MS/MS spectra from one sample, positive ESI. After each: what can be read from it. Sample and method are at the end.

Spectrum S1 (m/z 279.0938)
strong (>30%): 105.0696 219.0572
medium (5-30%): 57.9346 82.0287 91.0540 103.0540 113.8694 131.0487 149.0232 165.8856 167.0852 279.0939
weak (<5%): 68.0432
By mass alone: 91.0540 C7H7+, 82.0287 C4H4NO+. Possible markers: 91.0540 (benzyl or tropylium). Formula: undetermined. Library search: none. It comes off at 7.1 min.

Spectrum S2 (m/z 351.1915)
strong (>30%): 221.0811 [C12H13O4+]
medium (5-30%): 190.0622 [C11H10O3+•] 191.0665 193.0859 [C11H13O3+] 206.0573 222.0845
weak (<5%): 143.0954 162.0671 178.0621 189.0540 191.0336 192.0375 194.0895 207.0606
Best ion formula, uncertain: C18H27N2O5+. It comes off at 7.2 min.
Chance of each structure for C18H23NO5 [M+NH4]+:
1-[(E)-3-(3,4,5-trimethoxyphenyl)prop-2-enoyl]azepan-2-one, COc1cc(C=CC(=O)N2CCCCCC2=O)cc(OC)c1OC (30%)
not listed (70%)

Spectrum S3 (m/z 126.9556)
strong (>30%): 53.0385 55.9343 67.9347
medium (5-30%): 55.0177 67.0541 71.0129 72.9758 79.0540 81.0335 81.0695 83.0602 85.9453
Formula: undetermined. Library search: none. It comes off at 7.1 min.

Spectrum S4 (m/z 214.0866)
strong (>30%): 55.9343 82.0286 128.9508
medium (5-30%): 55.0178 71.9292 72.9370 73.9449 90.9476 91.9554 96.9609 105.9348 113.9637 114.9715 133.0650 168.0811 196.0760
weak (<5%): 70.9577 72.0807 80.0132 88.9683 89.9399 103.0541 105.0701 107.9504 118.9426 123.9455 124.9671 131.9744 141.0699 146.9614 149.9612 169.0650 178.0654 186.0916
Best ion formula, uncertain: C13H12NO2+. The call may need more than this one scan. Much of the strong signal is not assigned to this ion. It comes off at 7.1 min.

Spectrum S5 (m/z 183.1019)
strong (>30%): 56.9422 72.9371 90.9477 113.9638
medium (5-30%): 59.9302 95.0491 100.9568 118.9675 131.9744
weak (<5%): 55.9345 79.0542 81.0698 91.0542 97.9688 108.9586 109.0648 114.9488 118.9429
C10H15O3+; most likely C10H14O3 as [M+H]+. No structure assigned. Much of the strong signal is not assigned to this ion. It comes off at 7.2 min.

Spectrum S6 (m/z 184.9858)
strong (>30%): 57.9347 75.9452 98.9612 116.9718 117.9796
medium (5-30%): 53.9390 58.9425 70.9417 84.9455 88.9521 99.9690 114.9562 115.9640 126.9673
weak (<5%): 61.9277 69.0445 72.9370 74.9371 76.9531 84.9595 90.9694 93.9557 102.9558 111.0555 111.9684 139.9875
Likely inorganic or metal-containing ion. It comes off at 7.0 min.

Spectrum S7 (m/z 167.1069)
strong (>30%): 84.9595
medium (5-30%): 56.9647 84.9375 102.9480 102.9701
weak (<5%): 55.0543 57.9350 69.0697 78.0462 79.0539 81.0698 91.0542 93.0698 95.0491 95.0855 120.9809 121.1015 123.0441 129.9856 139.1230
Best ion formula, uncertain: C10H15O2+. Much of the strong signal is not assigned to this ion. It comes off at 7.1 min.

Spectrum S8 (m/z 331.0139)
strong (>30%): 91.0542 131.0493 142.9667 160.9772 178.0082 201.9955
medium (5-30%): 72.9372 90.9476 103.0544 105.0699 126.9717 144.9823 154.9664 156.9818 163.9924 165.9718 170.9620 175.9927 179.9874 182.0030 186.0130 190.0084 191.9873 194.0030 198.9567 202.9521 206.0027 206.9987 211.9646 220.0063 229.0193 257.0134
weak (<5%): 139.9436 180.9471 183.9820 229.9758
By mass alone: 105.0699 C8H9+, 103.0544 C8H7+, 91.0542 C7H7+. Possible markers: 91.0542 (benzyl or tropylium). Formula: undetermined. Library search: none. It comes off at 7.1 min.

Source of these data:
Organism: Piper
MS platform: Orbitrap ID-X
Preparation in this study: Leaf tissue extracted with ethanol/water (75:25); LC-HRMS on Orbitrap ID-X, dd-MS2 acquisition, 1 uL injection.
Extract: ethanol/water 75:25
Method: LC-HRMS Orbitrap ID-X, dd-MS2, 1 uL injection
Material: leaf
Data set: Piper Plants LC-HRMS Screening
Accession: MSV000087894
